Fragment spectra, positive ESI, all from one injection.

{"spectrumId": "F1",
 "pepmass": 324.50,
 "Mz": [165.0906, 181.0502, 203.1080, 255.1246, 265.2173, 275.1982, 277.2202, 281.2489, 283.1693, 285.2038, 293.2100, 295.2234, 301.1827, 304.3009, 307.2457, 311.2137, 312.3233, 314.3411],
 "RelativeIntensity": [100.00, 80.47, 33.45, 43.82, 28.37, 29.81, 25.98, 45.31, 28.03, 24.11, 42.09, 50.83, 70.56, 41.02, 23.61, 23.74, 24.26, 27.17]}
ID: Reads as siloxane background ion. This scan alone may not settle the call. RT = 16.9 min

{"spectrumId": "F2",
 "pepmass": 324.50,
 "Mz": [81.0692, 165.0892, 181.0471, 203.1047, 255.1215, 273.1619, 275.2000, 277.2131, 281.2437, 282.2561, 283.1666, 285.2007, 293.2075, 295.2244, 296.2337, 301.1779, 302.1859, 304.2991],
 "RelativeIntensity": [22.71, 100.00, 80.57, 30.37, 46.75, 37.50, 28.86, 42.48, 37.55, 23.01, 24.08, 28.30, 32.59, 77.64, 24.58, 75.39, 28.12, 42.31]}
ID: Reads as siloxane background ion. This scan alone may not settle the call. RT = 16.9 min

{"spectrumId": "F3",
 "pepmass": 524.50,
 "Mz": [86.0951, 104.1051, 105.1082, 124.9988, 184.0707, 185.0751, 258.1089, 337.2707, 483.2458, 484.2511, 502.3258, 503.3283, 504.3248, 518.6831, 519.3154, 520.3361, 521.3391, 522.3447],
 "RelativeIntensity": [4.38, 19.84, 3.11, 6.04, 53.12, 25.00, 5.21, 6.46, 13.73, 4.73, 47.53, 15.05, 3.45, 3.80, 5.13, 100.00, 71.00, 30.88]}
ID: Reads as siloxane background ion. This scan alone may not settle the call. RT = 16.9 min

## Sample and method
Organism or sample type: Homo sapiens
Mass spectrometer: TripleTOF 5600+
Material: serum
Clinical group: NASH with hepatocellular carcinoma
Method: SWATH positive mode
Dataset: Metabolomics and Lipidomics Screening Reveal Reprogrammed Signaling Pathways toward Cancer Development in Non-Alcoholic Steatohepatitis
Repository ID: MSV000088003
